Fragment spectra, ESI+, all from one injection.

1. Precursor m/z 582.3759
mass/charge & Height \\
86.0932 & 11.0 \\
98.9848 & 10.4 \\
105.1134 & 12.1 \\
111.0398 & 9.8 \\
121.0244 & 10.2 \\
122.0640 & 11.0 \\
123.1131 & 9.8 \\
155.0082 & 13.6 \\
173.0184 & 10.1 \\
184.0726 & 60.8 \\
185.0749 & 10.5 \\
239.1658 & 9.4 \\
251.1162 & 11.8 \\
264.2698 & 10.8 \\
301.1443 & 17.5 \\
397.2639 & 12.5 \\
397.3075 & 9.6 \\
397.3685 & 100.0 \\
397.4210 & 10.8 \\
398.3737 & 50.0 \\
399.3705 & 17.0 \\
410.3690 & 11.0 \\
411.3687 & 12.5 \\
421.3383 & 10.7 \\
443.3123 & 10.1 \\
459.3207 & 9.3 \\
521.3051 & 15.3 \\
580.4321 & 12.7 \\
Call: Tentative composition C28H57NO9P+. Class: Glycerophospholipids. tR 9.0 min.
Assigned peaks: 459.3207 C25H48O5P+ (loss of C3H9NO4); 443.3123 C21H48O7P+ (loss of C7H9NO2); 397.3685 C25H49O3+ (loss of C3H8NO6P); 301.1443 C18H21O4+; 264.2698 C18H34N+; 251.1162 C13H17NO4+•; 98.9848 H4O4P+

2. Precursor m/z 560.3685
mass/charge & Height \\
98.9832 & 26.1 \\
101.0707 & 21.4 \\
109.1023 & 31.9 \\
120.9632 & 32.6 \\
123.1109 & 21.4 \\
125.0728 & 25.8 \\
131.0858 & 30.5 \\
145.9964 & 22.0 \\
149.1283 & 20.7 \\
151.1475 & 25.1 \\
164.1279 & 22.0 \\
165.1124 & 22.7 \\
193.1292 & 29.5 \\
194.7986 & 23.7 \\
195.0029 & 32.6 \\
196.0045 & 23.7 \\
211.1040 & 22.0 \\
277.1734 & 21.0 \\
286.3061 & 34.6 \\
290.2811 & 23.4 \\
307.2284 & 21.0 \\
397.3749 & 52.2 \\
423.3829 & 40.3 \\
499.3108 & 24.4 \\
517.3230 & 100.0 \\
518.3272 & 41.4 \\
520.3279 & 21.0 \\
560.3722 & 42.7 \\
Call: Tentatively the lipid PE O-22:0 (C27H56NO7P, [M+Na]+). tR 9.0 min.

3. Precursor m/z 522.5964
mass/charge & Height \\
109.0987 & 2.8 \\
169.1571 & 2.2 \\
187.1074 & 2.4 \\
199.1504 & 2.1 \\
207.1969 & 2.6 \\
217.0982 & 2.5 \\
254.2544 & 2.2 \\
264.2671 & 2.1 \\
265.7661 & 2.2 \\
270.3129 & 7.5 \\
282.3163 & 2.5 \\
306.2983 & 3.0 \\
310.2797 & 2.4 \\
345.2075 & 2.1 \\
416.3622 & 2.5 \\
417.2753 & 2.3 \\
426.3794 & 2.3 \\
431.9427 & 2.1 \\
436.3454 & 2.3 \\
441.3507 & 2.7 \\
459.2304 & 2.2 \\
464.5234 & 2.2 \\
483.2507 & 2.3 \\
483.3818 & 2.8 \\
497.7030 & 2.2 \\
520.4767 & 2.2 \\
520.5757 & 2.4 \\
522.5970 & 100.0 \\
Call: Tentative composition C36H76N+. tR 9.1 min.

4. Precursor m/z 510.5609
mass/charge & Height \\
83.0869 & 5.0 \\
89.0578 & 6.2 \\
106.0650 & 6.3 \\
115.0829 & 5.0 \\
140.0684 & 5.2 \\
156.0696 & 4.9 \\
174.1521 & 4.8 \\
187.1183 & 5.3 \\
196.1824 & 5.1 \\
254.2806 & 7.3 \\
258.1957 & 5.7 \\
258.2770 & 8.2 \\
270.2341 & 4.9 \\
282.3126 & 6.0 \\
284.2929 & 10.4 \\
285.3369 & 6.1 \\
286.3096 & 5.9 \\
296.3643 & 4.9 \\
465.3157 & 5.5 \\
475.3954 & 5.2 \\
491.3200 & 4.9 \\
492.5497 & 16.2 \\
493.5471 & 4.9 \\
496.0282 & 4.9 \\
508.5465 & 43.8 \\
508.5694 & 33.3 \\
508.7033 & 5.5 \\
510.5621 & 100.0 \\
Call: Tentative composition C34H72NO+. tR 9.1 min.

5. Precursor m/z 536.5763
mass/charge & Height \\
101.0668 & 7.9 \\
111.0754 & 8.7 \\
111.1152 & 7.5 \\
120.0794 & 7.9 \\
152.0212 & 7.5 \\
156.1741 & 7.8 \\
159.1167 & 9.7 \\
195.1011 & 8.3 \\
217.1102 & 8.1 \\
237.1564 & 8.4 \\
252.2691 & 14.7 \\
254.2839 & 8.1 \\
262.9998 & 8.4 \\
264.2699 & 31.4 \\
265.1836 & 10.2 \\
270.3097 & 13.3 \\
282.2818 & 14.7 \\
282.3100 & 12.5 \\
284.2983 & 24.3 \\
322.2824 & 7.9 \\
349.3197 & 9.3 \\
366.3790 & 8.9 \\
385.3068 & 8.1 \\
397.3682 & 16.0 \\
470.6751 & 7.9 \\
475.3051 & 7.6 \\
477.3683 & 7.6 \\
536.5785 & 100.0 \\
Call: Tentative composition C36H74NO+. This scan alone may not settle the call. tR 9.2 min.

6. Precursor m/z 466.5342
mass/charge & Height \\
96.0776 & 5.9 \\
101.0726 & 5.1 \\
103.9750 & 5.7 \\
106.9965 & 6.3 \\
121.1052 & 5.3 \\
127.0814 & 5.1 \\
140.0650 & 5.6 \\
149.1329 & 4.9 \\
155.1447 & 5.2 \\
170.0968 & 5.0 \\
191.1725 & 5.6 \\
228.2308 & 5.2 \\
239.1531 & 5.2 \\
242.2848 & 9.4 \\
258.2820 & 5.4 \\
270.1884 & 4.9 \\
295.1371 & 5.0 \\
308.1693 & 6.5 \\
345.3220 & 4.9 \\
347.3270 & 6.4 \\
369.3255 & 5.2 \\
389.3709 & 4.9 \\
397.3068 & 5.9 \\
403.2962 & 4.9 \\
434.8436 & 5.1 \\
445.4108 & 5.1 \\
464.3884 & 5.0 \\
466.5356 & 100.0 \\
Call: Tentative composition C32H68N+. tR 9.3 min.

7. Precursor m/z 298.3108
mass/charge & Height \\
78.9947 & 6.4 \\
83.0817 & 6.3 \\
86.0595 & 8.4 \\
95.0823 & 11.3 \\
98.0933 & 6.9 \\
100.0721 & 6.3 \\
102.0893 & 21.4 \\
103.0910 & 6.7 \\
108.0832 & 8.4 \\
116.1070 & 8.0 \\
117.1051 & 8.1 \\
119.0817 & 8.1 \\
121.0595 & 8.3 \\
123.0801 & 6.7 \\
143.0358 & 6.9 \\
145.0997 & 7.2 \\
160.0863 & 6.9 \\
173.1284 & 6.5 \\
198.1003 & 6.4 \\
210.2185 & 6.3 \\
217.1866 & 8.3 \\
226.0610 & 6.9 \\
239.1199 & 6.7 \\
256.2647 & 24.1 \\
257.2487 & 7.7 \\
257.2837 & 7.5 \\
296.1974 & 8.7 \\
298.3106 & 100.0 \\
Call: Tentative composition C19H40NO+. tR 9.5 min.

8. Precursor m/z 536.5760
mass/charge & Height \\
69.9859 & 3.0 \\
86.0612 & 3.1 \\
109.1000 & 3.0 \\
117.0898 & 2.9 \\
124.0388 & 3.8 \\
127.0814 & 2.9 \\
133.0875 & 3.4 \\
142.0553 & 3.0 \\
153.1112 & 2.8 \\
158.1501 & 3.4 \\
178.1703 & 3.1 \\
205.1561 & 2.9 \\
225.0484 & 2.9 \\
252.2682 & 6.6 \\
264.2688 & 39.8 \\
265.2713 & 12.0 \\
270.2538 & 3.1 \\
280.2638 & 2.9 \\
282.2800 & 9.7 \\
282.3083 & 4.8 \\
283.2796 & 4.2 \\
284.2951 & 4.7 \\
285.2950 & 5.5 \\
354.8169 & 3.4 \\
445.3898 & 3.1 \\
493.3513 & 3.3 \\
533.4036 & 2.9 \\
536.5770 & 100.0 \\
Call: Tentative composition C36H74NO+. This scan alone may not settle the call. tR 9.6 min.
Assigned peaks: 536.5770 C36H74NO+ (precursor); 284.2951 C18H38NO+; 282.2800 C18H36NO+; 264.2688 C18H34N+; 252.2682 C17H34N+; 109.1000 C8H13+
Chance of each structure for C36H73NO [M+H]+: N-octadecyloctadecanamide, CCCCCCCCCCCCCCCCCCNC(=O)CCCCCCCCCCCCCCCCC (0.15); 16-methyl-N-(16-methylheptadecyl)heptadecanamide, CC(C)CCCCCCCCCCCCCCCNC(=O)CCCCCCCCCCCCCCC(C)C (0.04); something else (0.81)

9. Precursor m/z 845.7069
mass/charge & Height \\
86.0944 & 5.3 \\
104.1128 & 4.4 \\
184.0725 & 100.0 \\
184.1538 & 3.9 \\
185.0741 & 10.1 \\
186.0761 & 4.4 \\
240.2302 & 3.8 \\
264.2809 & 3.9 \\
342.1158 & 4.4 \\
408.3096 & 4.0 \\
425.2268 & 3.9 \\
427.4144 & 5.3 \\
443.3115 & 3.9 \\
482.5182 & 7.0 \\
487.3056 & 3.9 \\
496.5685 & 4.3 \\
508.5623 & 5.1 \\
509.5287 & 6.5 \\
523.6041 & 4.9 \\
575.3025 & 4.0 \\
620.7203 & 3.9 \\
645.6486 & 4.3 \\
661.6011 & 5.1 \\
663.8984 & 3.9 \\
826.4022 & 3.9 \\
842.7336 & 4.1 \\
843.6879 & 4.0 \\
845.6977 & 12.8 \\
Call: Tentative composition C48H98N2O7P+. tR 9.6 min.
Assigned peaks: 509.5287 C34H69O2+

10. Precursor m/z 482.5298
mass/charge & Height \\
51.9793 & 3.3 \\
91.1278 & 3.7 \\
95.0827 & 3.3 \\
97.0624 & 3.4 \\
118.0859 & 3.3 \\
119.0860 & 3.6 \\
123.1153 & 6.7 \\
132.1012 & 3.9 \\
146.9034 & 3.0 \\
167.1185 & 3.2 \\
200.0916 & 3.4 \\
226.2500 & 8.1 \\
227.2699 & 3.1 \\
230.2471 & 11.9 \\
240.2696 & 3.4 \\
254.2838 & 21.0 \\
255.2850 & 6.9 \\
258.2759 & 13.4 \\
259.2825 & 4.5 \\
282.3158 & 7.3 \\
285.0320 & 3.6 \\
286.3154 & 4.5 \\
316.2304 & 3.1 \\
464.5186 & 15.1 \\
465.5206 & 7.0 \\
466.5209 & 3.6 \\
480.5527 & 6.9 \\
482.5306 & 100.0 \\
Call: The ion is C32H68NO+. This scan alone may not settle the call. tR 9.6 min.

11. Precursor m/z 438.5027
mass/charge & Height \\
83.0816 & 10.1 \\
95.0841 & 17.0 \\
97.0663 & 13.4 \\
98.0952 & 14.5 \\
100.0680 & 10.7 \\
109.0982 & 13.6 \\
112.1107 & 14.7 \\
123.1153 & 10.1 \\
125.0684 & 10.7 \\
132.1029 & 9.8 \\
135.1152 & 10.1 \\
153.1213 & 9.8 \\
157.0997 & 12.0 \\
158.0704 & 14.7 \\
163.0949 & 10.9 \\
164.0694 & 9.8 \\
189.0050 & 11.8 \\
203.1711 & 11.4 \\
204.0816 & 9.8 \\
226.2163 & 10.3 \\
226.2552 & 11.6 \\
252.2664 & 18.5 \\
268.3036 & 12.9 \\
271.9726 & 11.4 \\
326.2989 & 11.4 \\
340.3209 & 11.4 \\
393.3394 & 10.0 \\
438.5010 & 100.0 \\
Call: Tentative composition C30H64N+. This scan alone may not settle the call. Much of the strong signal is not assigned to this ion. tR 9.6 min.

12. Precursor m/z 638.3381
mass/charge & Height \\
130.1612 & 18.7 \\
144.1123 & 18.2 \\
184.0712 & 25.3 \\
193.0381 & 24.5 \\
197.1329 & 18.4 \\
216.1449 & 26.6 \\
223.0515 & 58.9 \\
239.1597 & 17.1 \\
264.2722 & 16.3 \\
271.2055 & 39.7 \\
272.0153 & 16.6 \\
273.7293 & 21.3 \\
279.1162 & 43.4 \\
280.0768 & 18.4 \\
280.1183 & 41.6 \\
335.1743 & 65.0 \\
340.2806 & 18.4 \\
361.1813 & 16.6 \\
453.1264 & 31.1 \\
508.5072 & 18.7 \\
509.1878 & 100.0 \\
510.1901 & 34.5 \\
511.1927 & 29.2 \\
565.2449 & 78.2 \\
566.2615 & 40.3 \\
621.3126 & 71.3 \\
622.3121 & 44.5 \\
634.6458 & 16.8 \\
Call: Tentative composition C33H54NO7P2+. Another ion of the same compound would help confirm this. tR 9.8 min.
Assigned peaks: 621.3126 C33H51O7P2+ (loss of NH3); 565.2449 C29H43O7P2+ (loss of C4H11N); 509.1878 C25H35O7P2+ (loss of C8H19N); 361.1813 C20H28NO3P+•; 335.1743 C12H33O6P2+; 279.1162 C22H15+; 271.2055 C19H27O+; 223.0515 C11H12O3P+; 197.1329 C15H17+; 193.0381 C3H15O5P2+

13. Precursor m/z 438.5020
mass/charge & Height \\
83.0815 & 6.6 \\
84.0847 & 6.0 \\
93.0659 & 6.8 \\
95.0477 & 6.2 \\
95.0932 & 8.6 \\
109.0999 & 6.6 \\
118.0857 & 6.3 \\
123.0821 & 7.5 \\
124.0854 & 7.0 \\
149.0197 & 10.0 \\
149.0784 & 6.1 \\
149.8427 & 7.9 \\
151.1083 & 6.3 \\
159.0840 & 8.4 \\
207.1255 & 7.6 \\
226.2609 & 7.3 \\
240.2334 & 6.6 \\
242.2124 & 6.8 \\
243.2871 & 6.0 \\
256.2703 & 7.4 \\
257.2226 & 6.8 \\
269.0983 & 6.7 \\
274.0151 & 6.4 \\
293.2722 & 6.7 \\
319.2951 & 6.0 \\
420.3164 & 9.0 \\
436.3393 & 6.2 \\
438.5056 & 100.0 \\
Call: Tentative composition C30H64N+. This scan alone may not settle the call. tR 10.0 min.

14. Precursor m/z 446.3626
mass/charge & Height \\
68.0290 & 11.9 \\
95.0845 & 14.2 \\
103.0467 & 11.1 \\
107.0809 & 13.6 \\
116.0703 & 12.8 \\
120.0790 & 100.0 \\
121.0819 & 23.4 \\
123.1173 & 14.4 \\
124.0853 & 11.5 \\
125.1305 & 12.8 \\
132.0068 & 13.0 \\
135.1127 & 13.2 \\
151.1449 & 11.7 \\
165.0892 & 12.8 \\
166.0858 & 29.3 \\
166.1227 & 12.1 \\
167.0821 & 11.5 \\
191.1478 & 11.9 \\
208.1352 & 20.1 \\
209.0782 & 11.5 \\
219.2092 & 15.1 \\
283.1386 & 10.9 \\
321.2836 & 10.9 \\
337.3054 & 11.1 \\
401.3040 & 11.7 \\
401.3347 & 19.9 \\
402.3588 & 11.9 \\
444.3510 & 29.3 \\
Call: The ion is C28H48NO3+. tR 10.0 min.

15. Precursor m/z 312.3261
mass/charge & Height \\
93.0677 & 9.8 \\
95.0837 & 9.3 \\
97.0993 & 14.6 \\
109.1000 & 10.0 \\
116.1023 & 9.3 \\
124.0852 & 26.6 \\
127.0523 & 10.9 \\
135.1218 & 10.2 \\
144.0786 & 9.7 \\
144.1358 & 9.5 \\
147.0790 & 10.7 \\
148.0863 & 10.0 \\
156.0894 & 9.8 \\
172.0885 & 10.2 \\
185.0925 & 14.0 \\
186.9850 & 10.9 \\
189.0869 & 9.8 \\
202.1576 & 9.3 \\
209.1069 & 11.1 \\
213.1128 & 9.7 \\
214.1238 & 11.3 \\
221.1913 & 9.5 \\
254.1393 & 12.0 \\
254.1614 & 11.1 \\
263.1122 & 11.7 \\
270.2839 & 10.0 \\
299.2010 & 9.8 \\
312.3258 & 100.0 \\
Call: Tentative composition C20H42NO+. This scan alone may not settle the call. Much of the strong signal is not assigned to this ion. tR 10.0 min.

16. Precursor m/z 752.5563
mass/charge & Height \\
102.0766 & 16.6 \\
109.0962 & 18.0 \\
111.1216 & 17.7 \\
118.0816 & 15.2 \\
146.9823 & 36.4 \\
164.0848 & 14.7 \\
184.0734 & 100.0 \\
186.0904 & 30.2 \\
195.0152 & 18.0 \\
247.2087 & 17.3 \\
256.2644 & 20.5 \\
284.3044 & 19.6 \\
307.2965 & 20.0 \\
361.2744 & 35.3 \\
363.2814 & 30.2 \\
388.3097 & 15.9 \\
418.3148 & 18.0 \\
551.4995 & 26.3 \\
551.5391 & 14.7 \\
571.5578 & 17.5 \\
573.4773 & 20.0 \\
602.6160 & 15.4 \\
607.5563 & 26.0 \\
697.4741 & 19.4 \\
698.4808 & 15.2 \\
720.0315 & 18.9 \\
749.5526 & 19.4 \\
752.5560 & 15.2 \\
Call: Tentative composition C43H79NO7P+. This scan alone may not settle the call. tR 10.5 min.

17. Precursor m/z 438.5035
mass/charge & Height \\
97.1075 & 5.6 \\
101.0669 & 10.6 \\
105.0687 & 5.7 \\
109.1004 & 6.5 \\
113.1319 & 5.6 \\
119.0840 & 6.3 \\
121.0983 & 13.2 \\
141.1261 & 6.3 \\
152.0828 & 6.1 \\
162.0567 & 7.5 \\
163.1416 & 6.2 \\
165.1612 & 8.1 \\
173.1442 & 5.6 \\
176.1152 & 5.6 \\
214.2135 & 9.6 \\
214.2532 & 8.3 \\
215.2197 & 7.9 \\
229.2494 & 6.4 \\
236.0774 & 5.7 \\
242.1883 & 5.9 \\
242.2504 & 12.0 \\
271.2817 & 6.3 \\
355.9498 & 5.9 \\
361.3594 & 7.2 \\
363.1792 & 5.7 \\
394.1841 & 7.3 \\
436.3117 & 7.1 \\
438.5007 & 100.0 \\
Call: Tentative composition C30H64N+. tR 10.7 min.

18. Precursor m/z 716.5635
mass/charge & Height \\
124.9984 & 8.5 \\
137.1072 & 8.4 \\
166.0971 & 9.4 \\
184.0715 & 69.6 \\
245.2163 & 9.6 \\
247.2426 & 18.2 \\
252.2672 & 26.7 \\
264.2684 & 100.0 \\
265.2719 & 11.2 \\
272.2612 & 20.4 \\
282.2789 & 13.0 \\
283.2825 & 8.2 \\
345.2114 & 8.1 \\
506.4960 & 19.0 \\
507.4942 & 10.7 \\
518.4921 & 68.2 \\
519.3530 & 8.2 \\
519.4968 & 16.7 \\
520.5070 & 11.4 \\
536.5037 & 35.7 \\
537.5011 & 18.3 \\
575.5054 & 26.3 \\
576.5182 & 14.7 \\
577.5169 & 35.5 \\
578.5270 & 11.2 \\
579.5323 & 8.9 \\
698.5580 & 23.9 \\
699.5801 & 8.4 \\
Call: By mass alone: 137.1072 C8H13N2+. tR 10.8 min.

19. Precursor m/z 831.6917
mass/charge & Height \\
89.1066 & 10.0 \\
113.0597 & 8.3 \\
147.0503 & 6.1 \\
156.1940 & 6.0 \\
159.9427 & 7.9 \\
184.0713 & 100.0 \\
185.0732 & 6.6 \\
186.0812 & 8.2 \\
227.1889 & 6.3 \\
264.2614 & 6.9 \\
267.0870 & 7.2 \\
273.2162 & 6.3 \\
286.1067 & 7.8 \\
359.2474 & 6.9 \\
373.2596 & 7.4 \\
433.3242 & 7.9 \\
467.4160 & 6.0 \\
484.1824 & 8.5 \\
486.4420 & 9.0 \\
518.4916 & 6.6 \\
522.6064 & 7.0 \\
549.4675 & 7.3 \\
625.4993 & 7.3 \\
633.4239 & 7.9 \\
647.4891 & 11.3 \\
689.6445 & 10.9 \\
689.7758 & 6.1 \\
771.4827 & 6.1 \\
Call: Tentative composition C47H96N2O7P+. This scan alone may not settle the call. tR 10.9 min.

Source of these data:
Organism listed for the study: Pseudomonas aeruginosa group
MS platform: maXis
Study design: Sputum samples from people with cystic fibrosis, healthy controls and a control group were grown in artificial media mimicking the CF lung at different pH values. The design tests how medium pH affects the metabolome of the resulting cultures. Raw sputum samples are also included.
Setting: pH 6
Material: sputum culture in artificial CF medium
Health: cystic fibrosis
Project: WinCF pH Experiments
Tags: cystic fibrosis
